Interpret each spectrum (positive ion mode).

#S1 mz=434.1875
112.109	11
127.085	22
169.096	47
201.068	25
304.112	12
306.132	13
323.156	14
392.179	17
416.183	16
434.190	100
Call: Small ions: 169.096 C8H13N2O2+. No confident formula. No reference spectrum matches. RT 0.4 min.

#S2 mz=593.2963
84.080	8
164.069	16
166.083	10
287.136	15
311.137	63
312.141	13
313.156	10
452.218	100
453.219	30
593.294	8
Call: Likely formula C32H40N4O7 ([M+H]+, ion C32H41N4O7+). Likely class: Tetrapyrroles and derivatives. RT 3.6 min.
Peaks:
84.080 C5H10N+
164.069 C9H10NO2+
287.136 C16H19N2O3+
311.137 C18H19N2O3+
313.156 C23H21O+
452.218 C30H30NO3+
593.294 C32H41N4O7+ (precursor)

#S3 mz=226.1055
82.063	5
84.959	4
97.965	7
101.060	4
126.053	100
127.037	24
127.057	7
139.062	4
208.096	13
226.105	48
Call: Ion formula probably C11H16NO4+. This scan alone may not settle the call. RT 0.8 min.
Peaks:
126.053 C6H8NO2+
127.037 C6H7O3+ (C5H9NO lost)
226.105 C11H16NO4+ (precursor)

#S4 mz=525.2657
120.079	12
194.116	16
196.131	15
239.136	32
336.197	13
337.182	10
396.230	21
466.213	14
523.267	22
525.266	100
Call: Small ions: 120.079 C8H10N+. Possible markers: 120.079 (phenylalanine immonium). No confident formula. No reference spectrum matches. RT 3.4 min.

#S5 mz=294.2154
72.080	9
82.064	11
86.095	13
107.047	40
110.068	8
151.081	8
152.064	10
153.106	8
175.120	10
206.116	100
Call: Likely formula C16H27N3O2 ([M+H]+, ion C16H28N3O2+). RT 0.4 min.
Peaks:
72.080 C4H10N+
82.064 C5H8N+
86.095 C5H12N+
206.116 C12H16NO2+ (C4H12N2 lost)

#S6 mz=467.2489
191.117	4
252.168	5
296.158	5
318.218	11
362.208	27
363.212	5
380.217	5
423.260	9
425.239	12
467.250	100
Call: Ranked ion formulas (unconfirmed): C27H35N2O5+ (score 0.15, explains 78%). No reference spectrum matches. RT 2.6 min.

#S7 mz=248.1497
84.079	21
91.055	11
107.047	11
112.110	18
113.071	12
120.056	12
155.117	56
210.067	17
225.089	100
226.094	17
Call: Small ions: 155.117 C8H15N2O+. No confident formula. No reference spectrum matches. RT 2.8 min.

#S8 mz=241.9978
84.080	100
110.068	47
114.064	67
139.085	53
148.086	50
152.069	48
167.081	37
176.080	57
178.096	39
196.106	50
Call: No confident formula. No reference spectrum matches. RT 0.2 min.

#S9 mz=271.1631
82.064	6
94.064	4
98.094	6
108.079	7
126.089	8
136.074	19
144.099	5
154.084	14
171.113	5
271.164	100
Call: Likely formula C13H22N2O4 ([M+H]+, ion C13H23N2O4+). RT 2.0 min.
Candidates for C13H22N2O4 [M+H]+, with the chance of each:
O=C(O)CCCCN=CCC=NCCCCC(=O)O (in silico) 10%
other 90%
Peaks:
82.064 C5H8N+
94.064 C6H8N+
108.079 C7H10N+
126.089 C7H12NO+
136.074 C8H10NO+
154.084 C8H12NO2+
271.164 C13H23N2O4+ (precursor)

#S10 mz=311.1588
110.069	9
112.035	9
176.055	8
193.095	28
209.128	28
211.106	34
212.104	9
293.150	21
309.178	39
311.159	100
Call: No confident formula. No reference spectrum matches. RT 2.6 min.

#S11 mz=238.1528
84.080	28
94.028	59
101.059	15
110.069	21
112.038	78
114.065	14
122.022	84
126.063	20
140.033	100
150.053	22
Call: Small ions: 112.038 C5H6NO2+, 101.059 C5H9O2+, 84.080 C5H10N+. Possible markers: 84.080 (lysine or pipecolate immonium). No confident formula. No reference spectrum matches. RT 0.3 min.

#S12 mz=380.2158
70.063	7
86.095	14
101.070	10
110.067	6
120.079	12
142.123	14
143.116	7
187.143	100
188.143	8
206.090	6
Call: Tentatively Thr-Ile-Phe, CCC(C)C(NC(=O)C(N)C(C)O)C(=O)NC(Cc1ccccc1)C(=O)O or a related isomer (C19H29N3O5, [M+H]+). Likely class: Polypeptides. RT 3.2 min.
Candidates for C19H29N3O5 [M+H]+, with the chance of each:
Thr-Ile-Phe, CCC(C)C(NC(=O)C(N)C(C)O)C(=O)NC(Cc1ccccc1)C(=O)O 44%
Thr-Leu-Phe, CC(C)CC(NC(=O)C(N)C(C)O)C(=O)NC(Cc1ccccc1)C(=O)O 7%
other 49%
Peaks:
86.095 C5H12N+
101.070 C4H9N2O+
120.079 C8H10N+
143.116 C7H15N2O+
187.143 C9H19N2O2+
206.090 C10H12N3O2+

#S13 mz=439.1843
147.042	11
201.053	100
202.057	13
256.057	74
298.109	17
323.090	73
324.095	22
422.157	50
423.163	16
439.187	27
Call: Likely formula C24H26N2O6 ([M+H]+, ion C24H27N2O6+). RT 3.3 min.
Peaks:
147.042 C9H7O2+
201.053 C12H9O3+
256.057 C14H10NO4+
323.090 C22H13NO2+•
422.157 C24H24NO6+ (NH3 lost)
439.187 C24H27N2O6+ (precursor)

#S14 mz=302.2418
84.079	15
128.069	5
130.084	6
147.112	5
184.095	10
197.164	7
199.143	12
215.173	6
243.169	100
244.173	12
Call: Ion formula probably C15H32N3O3+. RT 0.2 min.
Peaks:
84.079 C5H10N+
128.069 C6H10NO2+
130.084 C6H12NO2+
147.112 C6H15N2O2+
197.164 C11H21N2O+
215.173 C11H23N2O2+ (C4H9NO lost)
243.169 C12H23N2O3+ (C3H9N lost)

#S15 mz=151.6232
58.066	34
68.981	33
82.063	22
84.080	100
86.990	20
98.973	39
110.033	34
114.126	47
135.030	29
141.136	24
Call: No confident formula. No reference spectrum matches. RT 0.2 min.

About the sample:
Species: Mus musculus
MS platform: maXis
Material: feces
Treatment: activating DREADD virus with C21
Genotype: TH-Cre
Time: day 9 of C21
Keywords: mouse, enteric nervous system
